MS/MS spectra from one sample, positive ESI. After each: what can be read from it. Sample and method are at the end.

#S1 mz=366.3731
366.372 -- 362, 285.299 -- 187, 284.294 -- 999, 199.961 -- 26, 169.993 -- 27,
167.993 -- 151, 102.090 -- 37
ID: Best ion formula, uncertain: C24H48NO+. A better scan would help confirm this. Retention time: 551 s.
Assigned peaks: 366.372 precursor; 284.294 C18H38NO+

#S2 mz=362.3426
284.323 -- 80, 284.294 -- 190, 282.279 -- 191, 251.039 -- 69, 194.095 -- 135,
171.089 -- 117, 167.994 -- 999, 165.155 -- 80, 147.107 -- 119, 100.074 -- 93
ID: Ion formula C24H44NO+; adduct and structure open. A better scan would help confirm this. Much of the strong signal is not assigned to this ion. Retention time: 552 s.

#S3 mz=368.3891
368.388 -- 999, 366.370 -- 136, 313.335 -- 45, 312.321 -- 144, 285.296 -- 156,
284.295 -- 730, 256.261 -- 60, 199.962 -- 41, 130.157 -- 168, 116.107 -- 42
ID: Likely formula C24H49NO ([M+H]+, ion C24H50NO+). A better scan would help confirm this. Retention time: 563 s.
Candidates for C24H49NO [M+H]+, with the chance of each: N-hexyloctadecanamide, CCCCCCCCCCCCCCCCCC(=O)NCCCCCC, p=0.30; N-butylicosanamide, CCCCCCCCCCCCCCCCCCCC(=O)NCCCC, p=0.04; N-(3,3-dimethylbutyl)octadecanamide, CCCCCCCCCCCCCCCCCC(=O)NCCC(C)(C)C, p=0.03; not listed, p=0.63
Assigned peaks: 368.388 precursor; 284.295 C18H38NO+; 116.107 C6H14NO+

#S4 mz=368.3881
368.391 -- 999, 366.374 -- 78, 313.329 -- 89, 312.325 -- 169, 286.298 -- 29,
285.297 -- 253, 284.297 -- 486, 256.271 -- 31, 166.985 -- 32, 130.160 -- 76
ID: Ion formula C24H50NO+; adduct and structure open. A better scan would help confirm this. Retention time: 563 s.

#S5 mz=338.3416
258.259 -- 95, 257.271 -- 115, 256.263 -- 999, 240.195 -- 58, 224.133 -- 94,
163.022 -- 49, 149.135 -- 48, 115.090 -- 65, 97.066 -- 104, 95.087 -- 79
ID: Best ion formula, uncertain: C22H44NO+. Retention time: 564 s.
Candidates for C22H43NO [M+H]+, with the chance of each: N-cyclohexylhexadecanamide, CCCCCCCCCCCCCCCC(=O)NC1CCCCC1, p=0.17; not listed, p=0.83
Assigned peaks: 256.263 C16H34NO+

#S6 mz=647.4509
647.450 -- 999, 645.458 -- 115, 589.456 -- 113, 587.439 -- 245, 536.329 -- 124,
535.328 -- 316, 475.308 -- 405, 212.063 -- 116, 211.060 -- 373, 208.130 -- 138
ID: Best ion formula, uncertain: C36H64NaO8+. A better scan would help confirm this. Retention time: 567 s.

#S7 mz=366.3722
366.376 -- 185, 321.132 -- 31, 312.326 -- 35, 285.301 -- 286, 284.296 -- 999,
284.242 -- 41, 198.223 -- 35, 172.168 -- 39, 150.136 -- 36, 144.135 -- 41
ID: Likely N-cyclohexyloctadecanamide, CCCCCCCCCCCCCCCCCC(=O)NC1CCCCC1 or a close isomer (C24H47NO, [M+H]+). Retention time: 568 s.
Candidates for C24H47NO [M+H]+, with the chance of each: N-cyclohexyloctadecanamide, CCCCCCCCCCCCCCCCCC(=O)NC1CCCCC1, p=0.72; not listed, p=0.28
Assigned peaks: 366.376 precursor; 284.296 C18H38NO+

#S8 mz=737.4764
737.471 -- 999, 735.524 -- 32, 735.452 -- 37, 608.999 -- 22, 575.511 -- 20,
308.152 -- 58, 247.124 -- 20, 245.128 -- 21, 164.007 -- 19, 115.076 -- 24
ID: By mass alone: 115.076 C6H11O2+. Retention time: 569 s.

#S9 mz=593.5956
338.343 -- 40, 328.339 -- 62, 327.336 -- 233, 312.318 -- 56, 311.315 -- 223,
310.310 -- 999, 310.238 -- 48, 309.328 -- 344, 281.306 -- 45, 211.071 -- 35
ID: Likely formula C38H76N2O2 ([M+H]+, ion C38H77N2O2+). A better scan would help confirm this. Retention time: 570 s.
Candidates for C38H76N2O2 [M+H]+, with the chance of each: CCCCCCCCCCCCCCCCCC(=O)NCCNC(=O)CCCCCCCCCCCCCCCCC, p=0.27; CC(C)CCCCCCCCCCCCCCC(=O)NCCNC(=O)CCCCCCCCCCCCCCC(C)C, p=0.05; not listed, p=0.68
Assigned peaks: 327.336 C20H43N2O+; 310.310 C20H40NO+; 309.328 C20H41N2+

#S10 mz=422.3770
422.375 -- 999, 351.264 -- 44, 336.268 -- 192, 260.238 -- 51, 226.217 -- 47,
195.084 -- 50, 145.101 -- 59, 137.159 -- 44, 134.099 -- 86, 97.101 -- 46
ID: Best ion formula, uncertain: C30H48N+. Retention time: 570 s.

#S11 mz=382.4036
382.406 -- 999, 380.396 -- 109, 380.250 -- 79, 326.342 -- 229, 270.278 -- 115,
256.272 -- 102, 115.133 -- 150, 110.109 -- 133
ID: Best ion formula, uncertain: C25H52NO+. Retention time: 571 s.
Assigned peaks: 382.406 precursor; 326.342 C21H44NO+; 270.278 C17H36NO+

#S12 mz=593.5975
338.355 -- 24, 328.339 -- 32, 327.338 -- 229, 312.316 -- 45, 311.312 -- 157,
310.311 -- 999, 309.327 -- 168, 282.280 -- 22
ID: Likely CCCCCCCCCCCCCCCCCC(=O)NCCNC(=O)CCCCCCCCCCCCCCCCC or a close isomer (C38H76N2O2, [M+H]+). Likely class: Fatty Acyls. Retention time: 571 s.
Candidates for C38H76N2O2 [M+H]+, with the chance of each: CCCCCCCCCCCCCCCCCC(=O)NCCNC(=O)CCCCCCCCCCCCCCCCC, p=0.75; not listed, p=0.25
Assigned peaks: 327.338 C20H43N2O+; 310.311 C20H40NO+; 309.327 C20H41N2+

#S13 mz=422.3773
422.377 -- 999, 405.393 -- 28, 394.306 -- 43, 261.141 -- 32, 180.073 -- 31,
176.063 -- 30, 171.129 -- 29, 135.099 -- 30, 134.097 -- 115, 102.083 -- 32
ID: Best ion formula, uncertain: C30H48N+. Retention time: 571 s.

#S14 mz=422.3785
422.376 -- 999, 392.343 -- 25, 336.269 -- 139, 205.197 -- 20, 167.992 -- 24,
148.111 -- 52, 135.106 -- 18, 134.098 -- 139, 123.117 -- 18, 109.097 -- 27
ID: Best ion formula, uncertain: C30H48N+. Retention time: 572 s.

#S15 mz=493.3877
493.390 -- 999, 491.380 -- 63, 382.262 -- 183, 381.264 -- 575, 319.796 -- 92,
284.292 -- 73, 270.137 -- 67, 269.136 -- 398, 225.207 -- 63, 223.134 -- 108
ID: Best ion formula, uncertain: C28H54NaO5+. A better scan would help confirm this. Retention time: 572 s.

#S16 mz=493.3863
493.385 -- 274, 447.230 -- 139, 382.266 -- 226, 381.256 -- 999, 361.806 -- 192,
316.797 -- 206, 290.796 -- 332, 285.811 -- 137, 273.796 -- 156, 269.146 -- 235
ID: Best ion formula, uncertain: C28H54NaO5+. A better scan would help confirm this. Much of the strong signal is not assigned to this ion. Retention time: 574 s.

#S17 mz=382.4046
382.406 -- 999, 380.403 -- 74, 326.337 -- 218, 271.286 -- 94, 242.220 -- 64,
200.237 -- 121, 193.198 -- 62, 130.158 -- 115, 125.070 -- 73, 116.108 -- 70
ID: Ion formula C25H52NO+; adduct and structure open. A better scan would help confirm this. Retention time: 575 s.

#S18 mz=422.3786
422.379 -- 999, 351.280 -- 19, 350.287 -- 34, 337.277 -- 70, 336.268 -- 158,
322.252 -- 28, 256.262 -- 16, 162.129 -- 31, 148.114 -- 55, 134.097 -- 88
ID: Best ion formula, uncertain: C30H48N+. A better scan would help confirm this. Retention time: 576 s.
Assigned peaks: 422.379 precursor; 336.268 C24H34N+; 322.252 C23H32N+; 134.097 C9H12N+

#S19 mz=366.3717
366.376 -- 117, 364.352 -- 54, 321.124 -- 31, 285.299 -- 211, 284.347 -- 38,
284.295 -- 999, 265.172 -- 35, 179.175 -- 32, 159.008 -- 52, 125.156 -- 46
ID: Likely N-cyclohexyloctadecanamide, CCCCCCCCCCCCCCCCCC(=O)NC1CCCCC1 or a close isomer (C24H47NO, [M+H]+). A better scan would help confirm this. Retention time: 583 s.
Candidates for C24H47NO [M+H]+, with the chance of each: N-cyclohexyloctadecanamide, CCCCCCCCCCCCCCCCCC(=O)NC1CCCCC1, p=0.73; not listed, p=0.27
Assigned peaks: 366.376 precursor; 284.295 C18H38NO+

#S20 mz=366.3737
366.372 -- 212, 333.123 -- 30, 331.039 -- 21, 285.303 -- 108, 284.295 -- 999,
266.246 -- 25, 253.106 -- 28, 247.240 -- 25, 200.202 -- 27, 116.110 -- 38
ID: Likely N-cyclohexyloctadecanamide, CCCCCCCCCCCCCCCCCC(=O)NC1CCCCC1 or a close isomer (C24H47NO, [M+H]+). Retention time: 584 s.
Candidates for C24H47NO [M+H]+, with the chance of each: N-cyclohexyloctadecanamide, CCCCCCCCCCCCCCCCCC(=O)NC1CCCCC1, p=0.76; not listed, p=0.24
Assigned peaks: 366.372 precursor; 284.295 C18H38NO+

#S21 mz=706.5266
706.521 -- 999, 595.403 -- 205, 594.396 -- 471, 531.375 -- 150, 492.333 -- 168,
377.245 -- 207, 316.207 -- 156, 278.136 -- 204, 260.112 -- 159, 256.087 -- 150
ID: Formula candidates: C41H72NO8+, score 0.18. Retention time: 585 s.

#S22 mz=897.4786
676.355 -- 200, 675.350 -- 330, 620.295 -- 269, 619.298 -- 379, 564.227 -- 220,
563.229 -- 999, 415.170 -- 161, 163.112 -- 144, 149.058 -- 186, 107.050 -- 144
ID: Best ion formula, uncertain: C53H69O12+. Retention time: 586 s.
Candidates for C53H68O12 [M+H]+, with the chance of each: CC(C)(C)c1cc(CCC(=O)OCC(COC(=O)CCc2ccc(O)cc2)(COC(=O)CCc2ccc(O)cc2)COC(=O)CCc2cc(C(C)(C)C)c(O)c(C(C)(C)C)c2)ccc1O (in silico), p=0.14; not listed, p=0.86
Assigned peaks: 675.350 C40H51O9+; 563.229 C32H35O9+; 415.170 C30H23O2+; 163.112 C11H15O+; 149.058 C9H9O2+; 107.050 C7H7O+

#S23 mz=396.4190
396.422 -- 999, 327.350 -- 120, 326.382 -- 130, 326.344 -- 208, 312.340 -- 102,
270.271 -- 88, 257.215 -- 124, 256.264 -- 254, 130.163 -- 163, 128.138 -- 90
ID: Best ion formula, uncertain: C26H54NO+. Retention time: 586 s.

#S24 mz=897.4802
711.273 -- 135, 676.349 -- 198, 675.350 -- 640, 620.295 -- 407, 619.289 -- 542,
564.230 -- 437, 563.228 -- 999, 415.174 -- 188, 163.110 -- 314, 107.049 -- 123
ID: Best ion formula, uncertain: C53H69O12+. Retention time: 587 s.
Candidates for C53H68O12 [M+H]+, with the chance of each: CC(C)(C)c1cc(CCC(=O)OCC(COC(=O)CCc2ccc(O)cc2)(COC(=O)CCc2ccc(O)cc2)COC(=O)CCc2cc(C(C)(C)C)c(O)c(C(C)(C)C)c2)ccc1O (in silico), p=0.14; not listed, p=0.86
Assigned peaks: 711.273 C41H43O11+; 675.350 C40H51O9+; 619.289 C36H43O9+; 563.228 C32H35O9+; 415.174 C23H27O7+; 107.049 C7H7O+

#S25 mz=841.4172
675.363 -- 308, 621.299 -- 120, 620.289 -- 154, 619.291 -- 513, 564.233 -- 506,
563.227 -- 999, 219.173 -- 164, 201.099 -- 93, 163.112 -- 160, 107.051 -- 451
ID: Tentatively CC(C)(C)c1cc(CCC(=O)OCC(COC(=O)CCc2ccc(O)cc2)(COC(=O)CCc2ccc(O)cc2)COC(=O)CCc2ccc(O)cc2)cc(C(C)(C)C)c1O (C49H60O12, [M+H]+). Retention time: 587 s.
Candidates for C49H60O12 [M+H]+, with the chance of each: CC(C)(C)c1cc(CCC(=O)OCC(COC(=O)CCc2ccc(O)cc2)(COC(=O)CCc2ccc(O)cc2)COC(=O)CCc2ccc(O)cc2)cc(C(C)(C)C)c1O, p=0.59; not listed, p=0.41
Assigned peaks: 675.363 C44H51O6+; 621.299 C36H45O9+; 619.291 C36H43O9+; 563.227 C32H35O9+; 219.173 C15H23O+; 163.112 C11H15O+

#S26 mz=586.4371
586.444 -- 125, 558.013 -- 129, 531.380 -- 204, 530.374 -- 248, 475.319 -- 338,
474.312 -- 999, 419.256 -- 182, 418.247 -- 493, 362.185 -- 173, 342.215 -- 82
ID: Likely formula C36H60NO3P ([M+H]+, ion C36H61NO3P+). Retention time: 588 s.
Candidates for C36H60NO3P [M+H]+, with the chance of each: CCCCN(CCCC)P(=O)(Oc1ccc(C(C)(C)C)cc1C(C)(C)C)Oc1ccc(C(C)(C)C)cc1C(C)(C)C (in silico), p=0.11; CC(C)(C)c1cc(C(C)(C)C)c(OP(N)(=O)Oc2c(C(C)(C)C)cc(C(C)(C)C)cc2C(C)(C)C)c(C(C)(C)C)c1 (in silico), p=0.03; not listed, p=0.86
Assigned peaks: 530.374 C32H53NO3P+; 474.312 C28H45NO3P+; 418.247 C24H37NO3P+; 362.185 C20H29NO3P+

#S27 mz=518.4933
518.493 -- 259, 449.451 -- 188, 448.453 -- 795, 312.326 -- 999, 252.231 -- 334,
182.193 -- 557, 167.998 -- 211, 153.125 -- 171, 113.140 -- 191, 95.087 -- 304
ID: Best ion formula, uncertain: C34H64NO2+. A better scan would help confirm this. Retention time: 588 s.

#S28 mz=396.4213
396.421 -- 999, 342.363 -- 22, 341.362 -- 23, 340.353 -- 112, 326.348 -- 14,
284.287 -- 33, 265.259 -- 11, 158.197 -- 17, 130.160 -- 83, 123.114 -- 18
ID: Best ion formula, uncertain: C26H54NO+. A better scan would help confirm this. Retention time: 589 s.

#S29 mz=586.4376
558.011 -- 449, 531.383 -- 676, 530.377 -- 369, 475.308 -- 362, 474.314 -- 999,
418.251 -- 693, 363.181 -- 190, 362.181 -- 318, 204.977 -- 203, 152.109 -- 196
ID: Best ion formula, uncertain: C36H61NO3P+. A better scan would help confirm this. Retention time: 589 s.

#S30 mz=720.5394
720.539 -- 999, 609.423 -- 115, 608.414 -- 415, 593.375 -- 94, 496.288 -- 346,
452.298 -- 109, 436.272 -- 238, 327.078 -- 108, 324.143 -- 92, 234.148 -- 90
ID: Formula candidates: C42H74NO8+, score 0.27. Retention time: 593 s.

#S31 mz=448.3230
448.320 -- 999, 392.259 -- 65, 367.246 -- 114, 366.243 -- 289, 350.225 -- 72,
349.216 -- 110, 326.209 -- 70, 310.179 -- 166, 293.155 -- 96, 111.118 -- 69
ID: Losses from the precursor: C4H8 to 392.259. By mass alone: 111.118 C8H15+. Retention time: 596 s.

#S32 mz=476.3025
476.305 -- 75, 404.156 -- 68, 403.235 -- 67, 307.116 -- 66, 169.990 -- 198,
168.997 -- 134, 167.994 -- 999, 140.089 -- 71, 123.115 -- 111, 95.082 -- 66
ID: Formula candidates: C24H46NO6S+, score 0.18. Retention time: 596 s.

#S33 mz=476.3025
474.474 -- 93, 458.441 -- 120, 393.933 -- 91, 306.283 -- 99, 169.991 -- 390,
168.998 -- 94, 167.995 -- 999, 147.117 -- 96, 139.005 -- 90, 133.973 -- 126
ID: By mass alone: 147.117 C11H15+. Retention time: 600 s.

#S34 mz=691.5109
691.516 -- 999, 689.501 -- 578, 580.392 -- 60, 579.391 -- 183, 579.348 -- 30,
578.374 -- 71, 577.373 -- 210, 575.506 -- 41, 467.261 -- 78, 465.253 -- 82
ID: Best ion formula, uncertain: C39H72NaO8+. This ion alone may not settle the call. Retention time: 602 s.

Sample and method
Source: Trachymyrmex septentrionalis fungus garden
Mass spectrometer: maXis
Sample metadata: extract: DCM:MeOH 2:1; method: C18 UHPLC, maXis Q-TOF ESI; material: fungus garden
Project: 20180213 NSF FGA metadata MassIVE
